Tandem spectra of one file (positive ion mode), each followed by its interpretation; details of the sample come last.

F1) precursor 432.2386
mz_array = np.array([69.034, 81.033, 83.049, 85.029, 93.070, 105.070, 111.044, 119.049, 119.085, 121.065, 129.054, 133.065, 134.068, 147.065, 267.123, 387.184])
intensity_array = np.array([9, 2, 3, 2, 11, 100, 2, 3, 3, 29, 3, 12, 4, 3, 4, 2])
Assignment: Best ion formula, uncertain: C24H34NO6+. Estimated probability 0.85. Retention time: 388 s.
Annotated peaks: 69.034 C4H5O+ | 93.070 C7H9+ | 105.070 C8H9+ | 121.065 C8H9O+ | 133.065 C9H9O+

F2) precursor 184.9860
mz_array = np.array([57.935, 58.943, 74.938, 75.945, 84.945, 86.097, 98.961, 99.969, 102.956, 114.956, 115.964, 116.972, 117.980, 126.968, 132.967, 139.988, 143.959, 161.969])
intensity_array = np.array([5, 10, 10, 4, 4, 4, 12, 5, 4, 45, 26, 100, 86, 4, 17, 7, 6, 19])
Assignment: Likely inorganic or metal-containing ion. Estimated probability 0.80. Retention time: 388 s.

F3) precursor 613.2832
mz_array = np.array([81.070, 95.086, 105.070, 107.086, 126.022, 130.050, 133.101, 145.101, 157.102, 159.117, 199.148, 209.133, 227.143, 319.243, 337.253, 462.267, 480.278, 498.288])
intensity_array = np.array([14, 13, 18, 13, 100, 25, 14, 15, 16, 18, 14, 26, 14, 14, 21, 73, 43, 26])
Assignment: Tentatively 3-Sulfocholyltaurine, CC(CCC(=O)NCCS(=O)(=O)O)C1CCC2C3C(O)CC4CC(OS(=O)(=O)O)CCC4(C)C3CC(O)C12C or a related isomer (C26H45NO10S2, [M+NH4]+). Class: Steroids and steroid derivatives. Estimated probability 0.52. Retention time: 388 s.
Annotated peaks: 81.070 C6H9+ | 95.086 C7H11+ | 105.070 C8H9+ | 107.086 C8H11+ | 126.022 C2H8NO3S+ | 130.050 C5H8NO3+ | 133.101 C10H13+ | 145.101 C11H13+ | 157.102 C12H13+ | 159.117 C12H15+ | 199.148 C15H19+ | 227.143 C16H19O+ | 480.278 C22H42NO10+
Ranked candidates for C26H45NO10S2 [M+NH4]+: 3-Sulfocholyltaurine, CC(CCC(=O)NCCS(=O)(=O)O)C1CCC2C3C(O)CC4CC(OS(=O)(=O)O)CCC4(C)C3CC(O)C12C: 26% | CC(CCC(=O)NCCS(=O)(=O)O)C1CCC2C3C(OS(=O)(=O)O)CC4CC(O)CCC4(C)C3CC(O)C12C: 16% | not listed: 58%

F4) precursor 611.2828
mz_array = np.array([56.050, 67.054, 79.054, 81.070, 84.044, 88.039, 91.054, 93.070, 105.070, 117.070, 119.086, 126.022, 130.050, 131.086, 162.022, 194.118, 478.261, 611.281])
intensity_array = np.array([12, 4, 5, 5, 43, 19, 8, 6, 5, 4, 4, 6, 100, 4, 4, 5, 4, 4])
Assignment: Low-mass fragments fit 130.050 C5H8NO3+, 93.070 C7H9+, 91.054 C7H7+, 88.039 C3H6NO2+, 84.044 C4H6NO+, 81.070 C6H9+, 56.050 C3H6N+. Possible markers: 84.044 (glutamate or glutamine fragment). Tentative formulas, best first: C29H43N2O12+ (92% of fragment height). Retention time: 388 s.

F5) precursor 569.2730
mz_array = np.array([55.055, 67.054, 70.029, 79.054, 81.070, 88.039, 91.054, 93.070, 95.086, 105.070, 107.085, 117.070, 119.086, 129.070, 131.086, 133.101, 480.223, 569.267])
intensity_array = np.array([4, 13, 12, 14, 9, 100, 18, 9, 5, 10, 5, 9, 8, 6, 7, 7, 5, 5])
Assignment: Ion C28H45N2O6S2+, likely [M+H]+ of C28H44N2O6S2; structure open. Estimated probability 0.77. Retention time: 391 s.
Annotated peaks: 55.055 C4H7+ | 67.054 C5H7+ | 70.029 C3H4NO+ | 79.054 C6H7+ | 81.070 C6H9+ | 88.039 C3H6NO2+ | 91.054 C7H7+ | 93.070 C7H9+ | 95.086 C7H11+ | 105.070 C8H9+ | 107.085 C8H11+ | 117.070 C9H9+ | 119.086 C9H11+ | 129.070 C10H9+ | 131.086 C10H11+ | 133.101 C10H13+ | 480.223 C25H38NO4S2+ (loss of C3H7NO2) | 569.267 C28H45N2O6S2+ (precursor)

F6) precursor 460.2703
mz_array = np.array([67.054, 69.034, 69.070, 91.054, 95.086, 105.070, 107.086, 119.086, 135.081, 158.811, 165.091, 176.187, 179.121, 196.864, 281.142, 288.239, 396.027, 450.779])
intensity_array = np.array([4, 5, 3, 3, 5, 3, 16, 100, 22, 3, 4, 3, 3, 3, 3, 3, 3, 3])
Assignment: Best ion formula, uncertain: C26H38NO6+. This scan alone may not settle the call. Estimated probability 0.68. Retention time: 391 s.
Annotated peaks: 69.034 C4H5O+ | 95.086 C7H11+ | 107.086 C8H11+ | 119.086 C9H11+ | 135.081 C9H11O+ | 165.091 C10H13O2+

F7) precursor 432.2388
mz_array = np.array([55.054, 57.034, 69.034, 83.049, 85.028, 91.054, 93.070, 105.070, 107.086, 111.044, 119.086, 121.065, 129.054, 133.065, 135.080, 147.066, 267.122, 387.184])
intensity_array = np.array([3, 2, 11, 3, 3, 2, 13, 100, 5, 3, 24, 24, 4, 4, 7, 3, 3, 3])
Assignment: Best ion formula, uncertain: C24H34NO6+. Estimated probability 0.85. Retention time: 391 s.
Annotated peaks: 69.034 C4H5O+ | 93.070 C7H9+ | 105.070 C8H9+ | 107.086 C8H11+ | 119.086 C9H11+ | 121.065 C8H9O+ | 133.065 C9H9O+ | 135.080 C9H11O+

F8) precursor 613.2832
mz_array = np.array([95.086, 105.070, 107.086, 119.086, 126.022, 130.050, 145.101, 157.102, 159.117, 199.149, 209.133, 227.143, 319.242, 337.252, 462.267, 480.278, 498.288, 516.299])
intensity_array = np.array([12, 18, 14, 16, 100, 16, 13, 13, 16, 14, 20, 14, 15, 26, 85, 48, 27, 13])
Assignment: Tentatively 3-Sulfocholyltaurine, CC(CCC(=O)NCCS(=O)(=O)O)C1CCC2C3C(O)CC4CC(OS(=O)(=O)O)CCC4(C)C3CC(O)C12C or a related isomer (C26H45NO10S2, [M+NH4]+). Class: Steroids and steroid derivatives. Estimated probability 0.52. Retention time: 392 s.
Annotated peaks: 95.086 C7H11+ | 105.070 C8H9+ | 107.086 C8H11+ | 119.086 C9H11+ | 126.022 C2H8NO3S+ | 130.050 C5H8NO3+ | 145.101 C11H13+ | 157.102 C12H13+ | 159.117 C12H15+ | 199.149 C15H19+ | 227.143 C16H19O+ | 516.299 C26H46NO7S+ (loss of H3NO3S)
Ranked candidates for C26H45NO10S2 [M+NH4]+: 3-Sulfocholyltaurine, CC(CCC(=O)NCCS(=O)(=O)O)C1CCC2C3C(O)CC4CC(OS(=O)(=O)O)CCC4(C)C3CC(O)C12C: 26% | CC(CCC(=O)NCCS(=O)(=O)O)C1CCC2C3C(OS(=O)(=O)O)CC4CC(O)CCC4(C)C3CC(O)C12C: 16% | not listed: 58%

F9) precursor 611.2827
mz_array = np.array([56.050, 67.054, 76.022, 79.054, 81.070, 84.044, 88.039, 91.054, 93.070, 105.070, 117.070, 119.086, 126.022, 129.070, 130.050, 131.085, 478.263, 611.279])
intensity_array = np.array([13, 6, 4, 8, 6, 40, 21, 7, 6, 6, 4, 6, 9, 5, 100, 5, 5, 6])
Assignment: Low-mass fragments fit 130.050 C5H8NO3+, 129.070 C10H9+, 119.086 C9H11+, 105.070 C8H9+, 93.070 C7H9+, 91.054 C7H7+, 88.039 C3H6NO2+, 84.044 C4H6NO+, 81.070 C6H9+, 79.054 C6H7+, 67.054 C5H7+, 56.050 C3H6N+. Possible markers: 84.044 (glutamate or glutamine fragment). Retention time: 392 s.

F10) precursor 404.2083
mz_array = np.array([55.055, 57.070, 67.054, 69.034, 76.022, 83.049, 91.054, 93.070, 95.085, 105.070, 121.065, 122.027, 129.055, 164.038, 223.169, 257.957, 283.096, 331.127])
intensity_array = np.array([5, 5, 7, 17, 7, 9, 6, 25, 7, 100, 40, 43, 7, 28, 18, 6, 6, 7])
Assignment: Ion C22H30NO6+, likely [M+NH4]+ of C22H26O6; structure open. This scan alone may not settle the call. Estimated probability 0.75. Retention time: 393 s.
Annotated peaks: 55.055 C4H7+ | 57.070 C4H9+ | 67.054 C5H7+ | 69.034 C4H5O+ | 83.049 C5H7O+ | 91.054 C7H7+ | 93.070 C7H9+ | 95.085 C7H11+ | 105.070 C8H9+ | 121.065 C8H9O+ | 129.055 C6H9O3+ | 223.169 C14H23O2+
Ranked candidates for C22H26O6 [M+NH4]+: Cc1ccc(C2OC3COC(c4ccc(C)cc4)OC3C(C(O)CO)O2)cc1: 21% | Cc1ccc(C2OCC(C(O)C(O)C3COC(c4ccc(C)cc4)O3)O2)cc1: 9% | Cc1ccccc1C1OC2COC(c3ccccc3C)OC2C(C(O)CO)O1: 4% | Cc1ccccc1C1(C)OC2COC(c3ccccc3)OC2C(C(O)CO)O1: 3% | Cc1ccc(C2OCC(C3OC(c4ccc(C)cc4)OC3C(O)CO)O2)cc1: 3% | not listed: 60%

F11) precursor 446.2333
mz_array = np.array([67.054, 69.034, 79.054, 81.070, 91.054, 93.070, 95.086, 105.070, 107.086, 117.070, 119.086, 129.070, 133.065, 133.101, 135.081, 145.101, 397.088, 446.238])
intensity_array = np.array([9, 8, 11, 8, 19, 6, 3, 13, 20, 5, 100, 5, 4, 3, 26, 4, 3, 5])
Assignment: Best ion formula, uncertain: C28H32NO4+. Estimated probability 0.54. Retention time: 393 s.
Annotated peaks: 67.054 C5H7+ | 69.034 C4H5O+ | 79.054 C6H7+ | 81.070 C6H9+ | 91.054 C7H7+ | 93.070 C7H9+ | 105.070 C8H9+ | 107.086 C8H11+ | 117.070 C9H9+ | 119.086 C9H11+ | 129.070 C10H9+ | 133.065 C9H9O+ | 135.081 C9H11O+ | 446.238 C28H32NO4+ (precursor)

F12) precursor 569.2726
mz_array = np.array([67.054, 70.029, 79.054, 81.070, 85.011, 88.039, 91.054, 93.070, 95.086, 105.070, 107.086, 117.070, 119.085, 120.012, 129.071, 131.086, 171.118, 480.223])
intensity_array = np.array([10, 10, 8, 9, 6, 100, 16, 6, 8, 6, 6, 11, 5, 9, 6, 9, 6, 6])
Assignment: Ion C28H45N2O6S2+, likely [M+H]+ of C28H44N2O6S2; structure open. Estimated probability 0.77. Retention time: 394 s.
Annotated peaks: 67.054 C5H7+ | 70.029 C3H4NO+ | 79.054 C6H7+ | 81.070 C6H9+ | 85.011 C4H5S+ | 88.039 C3H6NO2+ | 91.054 C7H7+ | 93.070 C7H9+ | 95.086 C7H11+ | 105.070 C8H9+ | 107.086 C8H11+ | 117.070 C9H9+ | 119.085 C9H11+ | 120.012 C3H6NO2S+ | 129.071 C10H9+ | 131.086 C10H11+ | 171.118 C13H15+ | 480.223 C25H38NO4S2+ (loss of C3H7NO2)

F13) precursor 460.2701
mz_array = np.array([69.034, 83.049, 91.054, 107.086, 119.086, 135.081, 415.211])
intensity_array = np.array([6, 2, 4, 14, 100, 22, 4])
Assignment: Best ion formula, uncertain: C26H38NO6+. This scan alone may not settle the call. Estimated probability 0.71. Retention time: 395 s.
Annotated peaks: 69.034 C4H5O+ | 91.054 C7H7+ | 107.086 C8H11+ | 119.086 C9H11+ | 135.081 C9H11O+

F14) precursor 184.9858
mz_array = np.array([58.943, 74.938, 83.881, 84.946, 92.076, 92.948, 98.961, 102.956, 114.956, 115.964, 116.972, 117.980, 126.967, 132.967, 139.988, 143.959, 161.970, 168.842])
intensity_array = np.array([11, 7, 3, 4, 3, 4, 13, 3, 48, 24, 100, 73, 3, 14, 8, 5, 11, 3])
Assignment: Likely inorganic or metal-containing ion. Estimated probability 0.80. Retention time: 396 s.

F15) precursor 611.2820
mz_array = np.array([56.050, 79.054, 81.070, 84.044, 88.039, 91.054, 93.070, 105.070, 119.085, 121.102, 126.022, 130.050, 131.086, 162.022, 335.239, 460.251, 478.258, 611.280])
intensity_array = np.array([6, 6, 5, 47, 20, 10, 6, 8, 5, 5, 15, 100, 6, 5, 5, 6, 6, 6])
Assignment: Low-mass fragments fit 131.086 C10H11+, 130.050 C5H8NO3+, 121.102 C9H13+, 119.085 C9H11+, 105.070 C8H9+, 93.070 C7H9+, 91.054 C7H7+, 88.039 C3H6NO2+, 84.044 C4H6NO+, 79.054 C6H7+, 56.050 C3H6N+. Possible markers: 84.044 (glutamate or glutamine fragment). Tentative formulas, best first: C29H43N2O12+ (94% of fragment height). Retention time: 396 s.

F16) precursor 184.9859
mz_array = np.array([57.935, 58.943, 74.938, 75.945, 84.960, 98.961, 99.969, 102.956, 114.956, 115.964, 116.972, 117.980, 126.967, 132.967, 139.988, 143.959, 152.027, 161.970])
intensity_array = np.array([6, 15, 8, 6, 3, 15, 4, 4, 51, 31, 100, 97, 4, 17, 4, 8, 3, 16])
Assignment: Likely inorganic or metal-containing ion. Estimated probability 0.80. Retention time: 399 s.

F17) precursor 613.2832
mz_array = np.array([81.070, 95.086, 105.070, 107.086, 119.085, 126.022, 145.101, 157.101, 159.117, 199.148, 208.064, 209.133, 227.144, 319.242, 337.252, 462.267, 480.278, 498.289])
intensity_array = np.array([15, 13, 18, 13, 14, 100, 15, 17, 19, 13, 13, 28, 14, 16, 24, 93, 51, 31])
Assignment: Tentatively 3-Sulfocholyltaurine, CC(CCC(=O)NCCS(=O)(=O)O)C1CCC2C3C(O)CC4CC(OS(=O)(=O)O)CCC4(C)C3CC(O)C12C or a related isomer (C26H45NO10S2, [M+NH4]+). Class: Steroids and steroid derivatives. Estimated probability 0.52. Retention time: 400 s.
Annotated peaks: 81.070 C6H9+ | 95.086 C7H11+ | 105.070 C8H9+ | 107.086 C8H11+ | 119.085 C9H11+ | 126.022 C2H8NO3S+ | 145.101 C11H13+ | 157.101 C12H13+ | 159.117 C12H15+ | 199.148 C15H19+ | 208.064 C7H14NO4S+ | 227.144 C16H19O+
Ranked candidates for C26H45NO10S2 [M+NH4]+: 3-Sulfocholyltaurine, CC(CCC(=O)NCCS(=O)(=O)O)C1CCC2C3C(O)CC4CC(OS(=O)(=O)O)CCC4(C)C3CC(O)C12C: 26% | CC(CCC(=O)NCCS(=O)(=O)O)C1CCC2C3C(OS(=O)(=O)O)CC4CC(O)CCC4(C)C3CC(O)C12C: 16% | not listed: 58%

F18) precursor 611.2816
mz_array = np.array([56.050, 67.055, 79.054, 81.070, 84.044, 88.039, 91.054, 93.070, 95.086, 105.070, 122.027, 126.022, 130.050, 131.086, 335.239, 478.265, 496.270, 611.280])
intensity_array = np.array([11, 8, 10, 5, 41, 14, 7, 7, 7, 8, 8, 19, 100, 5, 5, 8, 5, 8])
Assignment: Low-mass fragments fit 130.050 C5H8NO3+, 105.070 C8H9+, 95.086 C7H11+, 93.070 C7H9+, 91.054 C7H7+, 88.039 C3H6NO2+, 84.044 C4H6NO+, 81.070 C6H9+, 79.054 C6H7+, 67.055 C5H7+, 56.050 C3H6N+. Possible markers: 84.044 (glutamate or glutamine fragment). Retention time: 400 s.

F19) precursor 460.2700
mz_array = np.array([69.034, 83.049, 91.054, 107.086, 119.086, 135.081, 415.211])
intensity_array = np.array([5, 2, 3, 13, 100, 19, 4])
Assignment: Best ion formula, uncertain: C26H38NO6+. This scan alone may not settle the call. Estimated probability 0.71. Retention time: 401 s.
Annotated peaks: 69.034 C4H5O+ | 107.086 C8H11+ | 119.086 C9H11+ | 135.081 C9H11O+

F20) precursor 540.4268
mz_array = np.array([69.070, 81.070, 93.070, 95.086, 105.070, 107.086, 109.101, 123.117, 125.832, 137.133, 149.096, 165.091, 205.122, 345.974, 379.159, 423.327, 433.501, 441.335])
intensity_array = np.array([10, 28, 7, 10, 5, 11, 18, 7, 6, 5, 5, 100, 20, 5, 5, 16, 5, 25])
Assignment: Ion C31H58NO6+, likely [M+NH4]+ of C31H54O6; structure open. Class: Prenol lipids. Estimated probability 0.83. Retention time: 403 s.
Annotated peaks: 69.070 C5H9+ | 81.070 C6H9+ | 93.070 C7H9+ | 95.086 C7H11+ | 105.070 C8H9+ | 107.086 C8H11+ | 109.101 C8H13+ | 123.117 C9H15+ | 137.133 C10H17+ | 149.096 C10H13O+ | 165.091 C10H13O2+ | 205.122 C13H17O2+ | 423.327 C29H43O2+ | 441.335 C29H45O3+ (loss of C2H13NO3)

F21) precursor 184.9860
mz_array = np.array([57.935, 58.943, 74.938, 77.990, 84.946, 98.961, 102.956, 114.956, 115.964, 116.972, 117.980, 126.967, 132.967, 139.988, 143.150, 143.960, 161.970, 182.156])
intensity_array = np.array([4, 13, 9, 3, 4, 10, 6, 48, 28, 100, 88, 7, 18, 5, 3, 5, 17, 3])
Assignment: Likely inorganic or metal-containing ion. Estimated probability 0.80. Retention time: 403 s.

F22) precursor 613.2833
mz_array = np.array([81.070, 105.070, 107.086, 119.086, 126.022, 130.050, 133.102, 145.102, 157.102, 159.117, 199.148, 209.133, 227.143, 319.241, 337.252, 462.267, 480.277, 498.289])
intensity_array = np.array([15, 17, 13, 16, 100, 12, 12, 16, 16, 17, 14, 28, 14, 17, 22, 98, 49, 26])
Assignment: Tentatively 3-Sulfocholyltaurine, CC(CCC(=O)NCCS(=O)(=O)O)C1CCC2C3C(O)CC4CC(OS(=O)(=O)O)CCC4(C)C3CC(O)C12C or a related isomer (C26H45NO10S2, [M+NH4]+). Estimated probability 0.52. Retention time: 403 s.
Annotated peaks: 81.070 C6H9+ | 105.070 C8H9+ | 107.086 C8H11+ | 119.086 C9H11+ | 126.022 C2H8NO3S+ | 130.050 C5H8NO3+ | 133.102 C10H13+ | 145.102 C11H13+ | 157.102 C12H13+ | 159.117 C12H15+ | 199.148 C15H19+ | 227.143 C16H19O+
Ranked candidates for C26H45NO10S2 [M+NH4]+: 3-Sulfocholyltaurine, CC(CCC(=O)NCCS(=O)(=O)O)C1CCC2C3C(O)CC4CC(OS(=O)(=O)O)CCC4(C)C3CC(O)C12C: 26% | CC(CCC(=O)NCCS(=O)(=O)O)C1CCC2C3C(OS(=O)(=O)O)CC4CC(O)CCC4(C)C3CC(O)C12C: 16% | not listed: 58%

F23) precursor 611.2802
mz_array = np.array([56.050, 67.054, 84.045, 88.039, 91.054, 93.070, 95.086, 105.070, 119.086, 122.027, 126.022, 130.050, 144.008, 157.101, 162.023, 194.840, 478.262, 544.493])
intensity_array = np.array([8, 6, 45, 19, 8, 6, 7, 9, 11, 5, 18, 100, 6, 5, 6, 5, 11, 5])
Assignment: Low-mass fragments fit 157.101 C12H13+, 130.050 C5H8NO3+, 119.086 C9H11+, 105.070 C8H9+, 95.086 C7H11+, 93.070 C7H9+, 91.054 C7H7+, 88.039 C3H6NO2+, 84.045 C4H6NO+, 67.054 C5H7+, 56.050 C3H6N+. Possible markers: 84.045 (glutamate or glutamine fragment). Retention time: 404 s.

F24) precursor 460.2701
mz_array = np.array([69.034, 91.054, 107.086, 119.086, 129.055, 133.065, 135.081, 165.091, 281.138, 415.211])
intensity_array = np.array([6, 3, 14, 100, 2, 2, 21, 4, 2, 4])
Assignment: Best ion formula, uncertain: C26H38NO6+. This scan alone may not settle the call. Estimated probability 0.70. Retention time: 405 s.
Annotated peaks: 69.034 C4H5O+ | 107.086 C8H11+ | 119.086 C9H11+ | 135.081 C9H11O+

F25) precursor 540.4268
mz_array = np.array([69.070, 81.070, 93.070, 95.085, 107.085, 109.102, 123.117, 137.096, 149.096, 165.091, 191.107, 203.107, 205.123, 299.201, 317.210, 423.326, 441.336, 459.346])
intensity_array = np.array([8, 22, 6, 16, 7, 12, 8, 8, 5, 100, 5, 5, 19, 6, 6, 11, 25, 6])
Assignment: Ion C31H58NO6+, likely [M+NH4]+ of C31H54O6; structure open. Estimated probability 0.85. Retention time: 407 s.
Annotated peaks: 69.070 C5H9+ | 81.070 C6H9+ | 93.070 C7H9+ | 95.085 C7H11+ | 107.085 C8H11+ | 109.102 C8H13+ | 123.117 C9H15+ | 137.096 C9H13O+ | 149.096 C10H13O+ | 165.091 C10H13O2+ | 191.107 C12H15O2+ | 203.107 C13H15O2+ | 205.123 C13H17O2+ | 423.326 C29H43O2+ | 441.336 C29H45O3+ (loss of C2H13NO3) | 459.346 C29H47O4+ (loss of C2H11NO2)

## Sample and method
Species: Mus musculus
Mass spectrometer: Q Exactive
Dataset: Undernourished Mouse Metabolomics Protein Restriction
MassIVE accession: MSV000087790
